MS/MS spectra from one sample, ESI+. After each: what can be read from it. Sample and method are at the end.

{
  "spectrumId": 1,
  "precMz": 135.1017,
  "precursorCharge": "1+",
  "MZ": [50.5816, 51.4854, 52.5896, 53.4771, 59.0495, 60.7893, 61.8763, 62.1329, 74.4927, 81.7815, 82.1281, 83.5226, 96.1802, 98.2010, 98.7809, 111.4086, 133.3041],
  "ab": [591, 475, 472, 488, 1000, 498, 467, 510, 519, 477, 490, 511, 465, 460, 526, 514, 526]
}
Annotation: Composition C6H15O3+; not identified further. This scan alone may not settle the call. Much of the strong signal is not assigned to this ion. Retention 551 s. CE 35.

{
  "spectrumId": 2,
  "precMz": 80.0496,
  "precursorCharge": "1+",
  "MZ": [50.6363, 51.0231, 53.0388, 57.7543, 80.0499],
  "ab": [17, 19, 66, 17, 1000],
  "label": ["", "C4H3+ loss of CH3N", "C4H5+ loss of HCN", "", "C5H6N+ (precursor)"]
}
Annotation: Composition C5H6N+; not identified further. Estimated probability 0.99. Retention 551 s. CE 35.

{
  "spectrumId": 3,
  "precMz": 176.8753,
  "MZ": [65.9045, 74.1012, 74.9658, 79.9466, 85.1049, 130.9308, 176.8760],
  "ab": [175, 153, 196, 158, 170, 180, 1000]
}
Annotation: Reads as inorganic or metal-containing ion. Estimated probability 0.65. Retention 551 s. CE 35.

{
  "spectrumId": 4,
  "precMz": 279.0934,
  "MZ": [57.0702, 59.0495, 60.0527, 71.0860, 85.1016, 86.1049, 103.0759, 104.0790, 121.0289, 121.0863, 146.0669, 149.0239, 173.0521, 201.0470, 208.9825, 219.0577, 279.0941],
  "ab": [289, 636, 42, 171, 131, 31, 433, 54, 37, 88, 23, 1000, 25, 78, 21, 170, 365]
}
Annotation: Tentative composition C18H16OP+. Much of the strong signal is not assigned to this ion. The spectrum may be mixed. Retention 552 s. CE 35.

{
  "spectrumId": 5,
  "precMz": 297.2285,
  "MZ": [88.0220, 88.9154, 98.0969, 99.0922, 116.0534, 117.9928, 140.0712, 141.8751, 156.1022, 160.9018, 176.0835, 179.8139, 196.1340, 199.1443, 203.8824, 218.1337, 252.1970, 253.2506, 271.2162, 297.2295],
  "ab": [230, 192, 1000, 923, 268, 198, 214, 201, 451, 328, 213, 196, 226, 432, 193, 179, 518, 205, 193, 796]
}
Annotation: Candidate ion formulas, none certain: C15H29N4O2+ (score 0.44, explains 51%). Retention 552 s. CE 35.

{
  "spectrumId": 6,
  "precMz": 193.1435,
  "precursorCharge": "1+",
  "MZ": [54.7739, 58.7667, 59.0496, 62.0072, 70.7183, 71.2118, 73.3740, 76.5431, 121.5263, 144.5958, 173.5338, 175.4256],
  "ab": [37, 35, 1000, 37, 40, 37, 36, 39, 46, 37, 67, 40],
  "label": ["", "", "C3H7O+", "", "", "", "", "", "", "", "", ""]
}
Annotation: Composition C9H21O4+; not identified further. This scan alone may not settle the call. Estimated probability 0.96. Retention 553 s. CE 35.
Structure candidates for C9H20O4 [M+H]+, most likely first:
  0.30 2-[2-(2-hydroxypropoxy)propoxy]propan-1-ol, CC(O)COC(C)COC(C)CO
  0.10 3-[3-(3-hydroxypropoxy)propoxy]propan-1-ol, OCCCOCCCOCCCO
  0.03 CC(CO)OCCCOCCCO (in silico)
  0.57 something else

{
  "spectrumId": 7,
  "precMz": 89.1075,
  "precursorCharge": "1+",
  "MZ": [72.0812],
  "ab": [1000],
  "label": ["C4H10N+ loss of NH3"]
}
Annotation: Likely formula C4H12N2 ([M+H]+, ion C4H13N2+). This scan alone may not settle the call. Estimated probability 0.80. Retention 554 s. CE 35.
Structure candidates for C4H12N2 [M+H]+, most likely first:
  0.30 Putrescine, NCCCCN
  0.05 1,1-Dimethylethylenediamine, CN(C)CCN
  0.03 N-Ethylethylenediamine, CCNCCN
  0.62 something else

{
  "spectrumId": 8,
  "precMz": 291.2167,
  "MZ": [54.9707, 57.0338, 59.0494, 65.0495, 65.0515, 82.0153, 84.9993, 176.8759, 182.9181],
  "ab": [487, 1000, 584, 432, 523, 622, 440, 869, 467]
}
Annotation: Tentative composition C15H31O5+. Much of the strong signal is not assigned to this ion. Retention 554 s. CE 35.

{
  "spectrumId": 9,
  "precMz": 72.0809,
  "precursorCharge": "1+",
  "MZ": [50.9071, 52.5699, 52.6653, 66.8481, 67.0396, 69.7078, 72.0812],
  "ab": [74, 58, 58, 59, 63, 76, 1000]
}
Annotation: Composition C4H10N+; not identified further. This ion alone may not settle the call. Retention 555 s. CE 35.

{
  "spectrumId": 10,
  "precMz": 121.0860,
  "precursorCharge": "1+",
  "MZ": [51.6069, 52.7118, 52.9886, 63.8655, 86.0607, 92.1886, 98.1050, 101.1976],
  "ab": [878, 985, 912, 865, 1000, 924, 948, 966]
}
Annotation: Tentative composition C5H13O3+. Much of the strong signal is not assigned to this ion. Retention 555 s. CE 35.

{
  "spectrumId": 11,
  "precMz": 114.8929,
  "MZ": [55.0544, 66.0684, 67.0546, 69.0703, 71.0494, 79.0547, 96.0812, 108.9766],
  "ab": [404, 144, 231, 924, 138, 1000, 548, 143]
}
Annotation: No annotation. The spectrum may be mixed. Retention 556 s. CE 35.

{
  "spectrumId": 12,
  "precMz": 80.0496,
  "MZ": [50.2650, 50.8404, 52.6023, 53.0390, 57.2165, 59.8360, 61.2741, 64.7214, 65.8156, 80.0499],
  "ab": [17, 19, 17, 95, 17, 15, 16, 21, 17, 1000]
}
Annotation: Composition C5H6N+; not identified further. This scan alone may not settle the call. Retention 557 s. CE 35.

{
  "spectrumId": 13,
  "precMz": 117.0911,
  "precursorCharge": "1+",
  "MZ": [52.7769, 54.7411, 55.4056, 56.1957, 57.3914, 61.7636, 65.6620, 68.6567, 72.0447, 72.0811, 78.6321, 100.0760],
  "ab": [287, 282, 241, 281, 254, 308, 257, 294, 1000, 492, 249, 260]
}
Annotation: Likely formula C6H12O2 ([M+H]+, ion C6H13O2+). Much of the strong signal is not assigned to this ion. Retention 559 s. CE 35.

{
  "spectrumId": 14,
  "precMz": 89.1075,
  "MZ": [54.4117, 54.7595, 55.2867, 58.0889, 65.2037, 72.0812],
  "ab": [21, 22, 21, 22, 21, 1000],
  "label": ["", "", "", "", "", "C4H10N+ loss of NH3"]
}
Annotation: Likely formula C4H12N2 ([M+H]+, ion C4H13N2+). Estimated probability 0.84. Retention 559 s. CE 35.
Structure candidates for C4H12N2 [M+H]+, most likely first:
  0.37 Putrescine, NCCCCN
  0.06 1,1-Dimethylethylenediamine, CN(C)CCN
  0.05 N-Ethylethylenediamine, CCNCCN
  0.52 something else

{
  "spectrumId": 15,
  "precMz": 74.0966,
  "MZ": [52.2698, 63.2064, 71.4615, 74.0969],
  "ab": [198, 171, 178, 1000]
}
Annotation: Composition C4H12N+; not identified further. This scan alone may not settle the call. Retention 559 s. CE 35.

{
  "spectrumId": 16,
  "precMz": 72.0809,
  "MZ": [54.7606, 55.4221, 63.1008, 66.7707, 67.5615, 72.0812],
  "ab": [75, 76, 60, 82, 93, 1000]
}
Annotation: Tentative composition C4H10N+. This ion alone may not settle the call. Retention 560 s. CE 35.

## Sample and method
Organism or sample type: Vibrio cholerae
Instrument: Thermo Fusion Orbitrap
Material: bacterial cells
Strain: N16961 background
Method: hilic pos
This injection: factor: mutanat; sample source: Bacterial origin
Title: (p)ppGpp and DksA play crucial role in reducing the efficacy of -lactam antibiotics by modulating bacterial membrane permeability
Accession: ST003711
